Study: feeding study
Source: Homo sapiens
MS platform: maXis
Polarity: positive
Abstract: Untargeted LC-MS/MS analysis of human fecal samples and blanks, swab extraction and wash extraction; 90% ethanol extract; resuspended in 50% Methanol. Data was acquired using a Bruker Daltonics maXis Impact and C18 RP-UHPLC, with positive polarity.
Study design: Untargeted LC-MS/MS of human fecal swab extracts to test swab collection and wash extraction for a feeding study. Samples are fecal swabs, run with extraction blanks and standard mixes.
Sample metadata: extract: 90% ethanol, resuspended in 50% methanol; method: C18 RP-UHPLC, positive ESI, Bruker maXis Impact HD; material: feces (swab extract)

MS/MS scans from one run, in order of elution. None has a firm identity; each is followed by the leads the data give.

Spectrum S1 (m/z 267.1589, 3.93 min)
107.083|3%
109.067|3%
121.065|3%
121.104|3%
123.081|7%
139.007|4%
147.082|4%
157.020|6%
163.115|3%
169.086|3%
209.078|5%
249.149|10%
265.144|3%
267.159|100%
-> Best ion formula, uncertain: C15H23O4+.

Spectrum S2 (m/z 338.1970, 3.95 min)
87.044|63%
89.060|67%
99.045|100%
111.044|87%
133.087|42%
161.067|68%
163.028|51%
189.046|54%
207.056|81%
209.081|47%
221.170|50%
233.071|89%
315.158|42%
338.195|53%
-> Best ion formula, uncertain: C17H26N3O4+. The selected precursor is its M+2 isotope peak. Confidence 0.50.

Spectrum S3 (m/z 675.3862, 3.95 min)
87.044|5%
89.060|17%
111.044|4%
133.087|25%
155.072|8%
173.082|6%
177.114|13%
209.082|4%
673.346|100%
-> Best ion formula, uncertain: C30H59O16+. This ion alone may not settle the call. Much of the strong signal is not assigned to this ion.

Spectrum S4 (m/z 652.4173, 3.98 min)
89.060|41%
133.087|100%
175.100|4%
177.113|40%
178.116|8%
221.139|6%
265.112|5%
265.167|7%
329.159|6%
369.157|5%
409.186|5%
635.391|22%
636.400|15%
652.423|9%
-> [M+NH4]+ of C28H58O15; best candidate, uncertain: HO-PEG14-OH, OCCOCCOCCOCCOCCOCCOCCOCCOCCOCCOCCOCCOCCOCCO. A better scan would help confirm this. Confidence 0.64.
Annotated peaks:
m/z 89.060 C4H9O2+
m/z 133.087 C6H13O3+
m/z 177.113 C8H17O4+
m/z 221.139 C10H21O5+
m/z 329.159 C16H25O7+
Possible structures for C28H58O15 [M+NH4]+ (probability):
HO-PEG14-OH, OCCOCCOCCOCCOCCOCCOCCOCCOCCOCCOCCOCCOCCOCCO (0.64)
other (0.36)

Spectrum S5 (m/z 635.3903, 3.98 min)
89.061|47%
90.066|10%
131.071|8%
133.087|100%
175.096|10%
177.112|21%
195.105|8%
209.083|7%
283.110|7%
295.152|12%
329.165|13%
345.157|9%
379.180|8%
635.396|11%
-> Best ion formula, uncertain: C28H59O15+. A better scan would help confirm this. Much of the strong signal is not assigned to this ion.

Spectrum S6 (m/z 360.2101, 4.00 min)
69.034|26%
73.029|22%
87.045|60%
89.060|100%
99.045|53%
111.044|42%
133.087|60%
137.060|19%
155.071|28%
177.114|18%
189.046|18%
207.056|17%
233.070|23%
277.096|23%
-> Low-mass fragments fit 89.060 C4H9O2+, 87.045 C4H7O2+, 73.029 C3H5O2+.

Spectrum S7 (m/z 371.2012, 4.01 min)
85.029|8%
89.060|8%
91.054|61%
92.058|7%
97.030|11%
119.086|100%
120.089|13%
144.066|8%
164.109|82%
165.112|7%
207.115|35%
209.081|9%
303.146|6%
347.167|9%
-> Low-mass fragments fit 97.030 C5H5O2+, 89.060 C4H9O2+, 85.029 C4H5O2+.

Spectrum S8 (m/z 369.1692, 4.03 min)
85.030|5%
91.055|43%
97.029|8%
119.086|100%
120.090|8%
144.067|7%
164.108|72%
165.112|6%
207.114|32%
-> [M+H]+ of C17H24N2O7, probably CCC(C(=O)NC(=O)NC1OC(CO)C(O)C(O)C1O)c1ccccc1. Confidence 0.77.
Annotated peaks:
m/z 85.030 C4H5O2+
m/z 91.055 C7H7+ benzyl/tropylium
m/z 97.029 C5H5O2+
m/z 119.086 C9H11+ (*C(CC)c1ccccc1)
m/z 164.108 C10H14NO+ (*NC(=O)C(CC)c1ccccc1)
Possible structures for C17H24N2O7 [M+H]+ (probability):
CCC(C(=O)NC(=O)NC1OC(CO)C(O)C(O)C1O)c1ccccc1 (0.77)
other (0.23)

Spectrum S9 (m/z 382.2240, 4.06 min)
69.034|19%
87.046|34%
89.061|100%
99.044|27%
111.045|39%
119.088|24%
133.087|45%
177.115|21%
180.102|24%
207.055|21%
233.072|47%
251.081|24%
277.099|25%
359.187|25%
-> Best ion formula, uncertain: C20H32NO6+. A better scan would help confirm this. Confidence 0.77.
Annotated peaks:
m/z 69.034 C4H5O+
m/z 87.046 C4H7O2+
m/z 89.061 C4H9O2+
m/z 99.044 C5H7O2+
m/z 111.045 C6H7O2+
m/z 180.102 C10H14NO2+
Possible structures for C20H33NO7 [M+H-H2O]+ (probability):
candoxatrilat, COCCOCC(CC1(C(=O)NC2CCC(C(=O)O)CC2)CCCC1)C(=O)O (0.11)
other (0.89)

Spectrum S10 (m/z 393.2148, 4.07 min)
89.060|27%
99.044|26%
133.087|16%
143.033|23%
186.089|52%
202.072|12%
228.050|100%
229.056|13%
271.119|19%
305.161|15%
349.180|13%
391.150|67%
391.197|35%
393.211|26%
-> Low-mass fragments fit 89.060 C4H9O2+.

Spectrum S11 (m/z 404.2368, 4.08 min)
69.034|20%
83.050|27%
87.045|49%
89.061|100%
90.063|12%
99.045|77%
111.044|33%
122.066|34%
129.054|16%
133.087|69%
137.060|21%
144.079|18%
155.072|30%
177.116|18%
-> Low-mass fragments fit 99.045 C5H7O2+, 89.061 C4H9O2+, 87.045 C4H7O2+.

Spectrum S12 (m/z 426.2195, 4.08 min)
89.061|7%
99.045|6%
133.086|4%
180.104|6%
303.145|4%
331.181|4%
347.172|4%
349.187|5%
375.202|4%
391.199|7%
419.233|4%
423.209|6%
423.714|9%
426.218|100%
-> Low-mass fragments fit 89.061 C4H9O2+.

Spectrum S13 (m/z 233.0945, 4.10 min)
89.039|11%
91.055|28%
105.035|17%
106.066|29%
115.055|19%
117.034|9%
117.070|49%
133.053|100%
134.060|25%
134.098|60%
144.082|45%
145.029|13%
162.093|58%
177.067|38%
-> [M+H]+ of C12H12N2O3; best candidate, uncertain: Phenobarbital, CCC1(c2ccccc2)C(=O)N=C(O)NC1=O. Confidence 0.53.
Annotated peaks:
m/z 89.039 C7H5+
m/z 91.055 C7H7+
m/z 105.035 C7H5O+
m/z 106.066 C7H8N+
m/z 115.055 C9H7+
m/z 117.034 C8H5O+
m/z 117.070 C9H9+
m/z 134.060 C8H8NO+ loss of C4H5NO2
m/z 144.082 C10H10N+ loss of C2H3NO3
m/z 145.029 C9H5O2+ loss of C3H8N2O
m/z 177.067 C9H9N2O2+ loss of C3H4O
Possible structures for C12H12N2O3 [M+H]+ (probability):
Phenobarbital, CCC1(c2ccccc2)C(=O)N=C(O)NC1=O (0.53)
5-(3-ethylphenyl)-1,3-diazinane-2,4,6-trione, CCc1cccc(C2C(=O)NC(=O)NC2=O)c1 (0.06)
5-[ethoxy(phenyl)methylidene]imidazolidine-2,4-dione, CCOC(=C1NC(=O)NC1=O)c1ccccc1 (0.04)
5-(2-ethylphenyl)-1,3-diazinane-2,4,6-trione, CCc1ccccc1C1C(=O)NC(=O)NC1=O (0.03)
other (0.34)

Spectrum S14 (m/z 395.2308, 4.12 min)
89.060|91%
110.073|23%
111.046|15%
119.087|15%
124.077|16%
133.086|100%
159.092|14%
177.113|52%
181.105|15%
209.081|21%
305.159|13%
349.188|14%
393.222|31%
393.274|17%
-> Mass differences fit C2H6O to 349.188. Low-mass fragments fit 124.077 C7H10NO+, 89.060 C4H9O2+.

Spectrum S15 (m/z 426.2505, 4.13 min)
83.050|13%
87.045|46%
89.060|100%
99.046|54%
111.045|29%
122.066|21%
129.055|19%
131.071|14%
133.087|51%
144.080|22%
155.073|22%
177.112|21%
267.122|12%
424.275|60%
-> Best ion formula, uncertain: C22H36NO7+. A better scan would help confirm this. Confidence 0.67.
Annotated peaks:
m/z 83.050 C5H7O+
m/z 87.045 C4H7O2+
m/z 89.060 C4H9O2+
m/z 111.045 C6H7O2+
m/z 129.055 C6H9O3+
m/z 131.071 C6H11O3+
m/z 133.087 C6H13O3+
m/z 144.080 C10H10N+
m/z 177.112 C8H17O4+
m/z 267.122 C14H19O5+

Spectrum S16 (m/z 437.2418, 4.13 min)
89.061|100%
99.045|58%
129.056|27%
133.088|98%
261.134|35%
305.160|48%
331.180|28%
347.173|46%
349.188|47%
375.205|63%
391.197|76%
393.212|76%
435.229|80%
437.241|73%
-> Mass differences fit C2H6O to 391.197. Low-mass fragments fit 89.061 C4H9O2+.

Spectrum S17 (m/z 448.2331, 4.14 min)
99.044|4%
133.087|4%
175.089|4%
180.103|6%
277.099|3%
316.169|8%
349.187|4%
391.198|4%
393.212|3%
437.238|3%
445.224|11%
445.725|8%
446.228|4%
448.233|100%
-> Unassigned.

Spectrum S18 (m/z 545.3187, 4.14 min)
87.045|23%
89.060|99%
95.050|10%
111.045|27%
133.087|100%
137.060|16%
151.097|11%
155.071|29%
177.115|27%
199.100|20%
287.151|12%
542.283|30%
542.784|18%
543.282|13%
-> Low-mass fragments fit 95.050 C6H7O+, 89.060 C4H9O2+, 87.045 C4H7O2+.

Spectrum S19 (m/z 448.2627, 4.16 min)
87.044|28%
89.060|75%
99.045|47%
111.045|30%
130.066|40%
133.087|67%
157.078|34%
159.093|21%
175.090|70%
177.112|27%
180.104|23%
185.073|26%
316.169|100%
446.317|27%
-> Low-mass fragments fit 89.060 C4H9O2+, 87.044 C4H7O2+.

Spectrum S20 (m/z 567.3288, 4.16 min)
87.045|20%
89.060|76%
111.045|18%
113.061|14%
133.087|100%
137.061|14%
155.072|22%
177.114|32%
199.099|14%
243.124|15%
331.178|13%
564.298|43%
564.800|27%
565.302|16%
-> Low-mass fragments fit 111.045 C6H7O2+, 89.060 C4H9O2+, 87.045 C4H7O2+.

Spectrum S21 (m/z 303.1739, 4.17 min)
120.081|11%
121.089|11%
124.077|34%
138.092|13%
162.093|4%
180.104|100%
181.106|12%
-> Low-mass fragments fit 124.077 C7H10NO+. Ranked ion formulas (unconfirmed): C14H27N2O3S+ (score 0.23, explains 83%).

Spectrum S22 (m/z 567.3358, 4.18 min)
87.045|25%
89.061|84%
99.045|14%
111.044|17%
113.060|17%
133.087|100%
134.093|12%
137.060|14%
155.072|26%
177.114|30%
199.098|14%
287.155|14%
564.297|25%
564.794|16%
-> Low-mass fragments fit 89.061 C4H9O2+, 87.045 C4H7O2+.

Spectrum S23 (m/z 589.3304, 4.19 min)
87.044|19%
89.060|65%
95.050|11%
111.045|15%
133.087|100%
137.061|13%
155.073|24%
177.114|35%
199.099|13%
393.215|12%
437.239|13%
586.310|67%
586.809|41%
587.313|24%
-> Low-mass fragments fit 111.045 C6H7O2+, 89.060 C4H9O2+, 87.044 C4H7O2+.

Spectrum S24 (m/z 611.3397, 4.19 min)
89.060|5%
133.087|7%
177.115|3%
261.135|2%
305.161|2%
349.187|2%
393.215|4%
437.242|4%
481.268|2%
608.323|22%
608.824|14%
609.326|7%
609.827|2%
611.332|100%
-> Low-mass fragments fit 89.060 C4H9O2+.

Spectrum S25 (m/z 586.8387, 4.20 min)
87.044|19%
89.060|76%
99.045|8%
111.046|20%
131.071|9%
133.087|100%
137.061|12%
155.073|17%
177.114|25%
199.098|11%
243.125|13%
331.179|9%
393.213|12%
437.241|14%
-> Low-mass fragments fit 99.045 C5H7O2+, 89.060 C4H9O2+, 87.044 C4H7O2+.

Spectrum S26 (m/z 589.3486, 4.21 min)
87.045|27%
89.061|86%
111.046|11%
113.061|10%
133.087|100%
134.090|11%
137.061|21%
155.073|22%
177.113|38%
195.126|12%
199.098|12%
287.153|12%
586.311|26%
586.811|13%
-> Low-mass fragments fit 89.061 C4H9O2+, 87.045 C4H7O2+.

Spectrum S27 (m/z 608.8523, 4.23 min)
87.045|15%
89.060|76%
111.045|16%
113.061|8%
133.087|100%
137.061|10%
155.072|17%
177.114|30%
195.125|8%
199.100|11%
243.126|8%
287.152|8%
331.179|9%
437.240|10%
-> Low-mass fragments fit 113.061 C6H9O2+, 89.060 C4H9O2+, 87.045 C4H7O2+.

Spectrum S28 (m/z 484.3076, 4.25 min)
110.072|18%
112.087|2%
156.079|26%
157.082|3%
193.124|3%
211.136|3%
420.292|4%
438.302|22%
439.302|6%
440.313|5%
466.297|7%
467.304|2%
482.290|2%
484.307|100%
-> Mass differences fit H2O to 466.297, CO2 to 440.313, CH2O2 to 438.302, CH2O2 + H2O to 420.292.

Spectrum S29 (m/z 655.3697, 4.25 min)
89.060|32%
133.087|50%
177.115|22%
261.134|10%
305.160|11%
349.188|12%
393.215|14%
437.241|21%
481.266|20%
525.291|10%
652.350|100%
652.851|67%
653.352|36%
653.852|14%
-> Low-mass fragments fit 89.060 C4H9O2+.
